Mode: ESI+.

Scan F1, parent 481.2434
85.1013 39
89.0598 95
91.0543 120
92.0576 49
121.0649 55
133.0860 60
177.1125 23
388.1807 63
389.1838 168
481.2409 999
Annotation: Low-mass fragments fit 133.0860 C6H13O3+, 91.0543 C7H7+, 89.0598 C4H9O2+. Formula: undetermined. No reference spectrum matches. RT = 327 s

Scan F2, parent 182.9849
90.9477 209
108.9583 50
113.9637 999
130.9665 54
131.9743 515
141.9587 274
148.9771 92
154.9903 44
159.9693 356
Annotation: Reads as inorganic or metal-containing ion. (p = 0.80). RT = 325 s

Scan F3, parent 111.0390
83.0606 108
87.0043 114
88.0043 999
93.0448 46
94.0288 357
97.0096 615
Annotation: Formula: undetermined. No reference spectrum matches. RT = 326 s

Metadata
Species: Homo sapiens
Mass spectrometer: Q Exactive
Method: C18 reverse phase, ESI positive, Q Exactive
Extract: methanol-water (1:1)
Material: tooth powder
Clinical group: no disease reported
Study: phase2 1000 teeth
Repository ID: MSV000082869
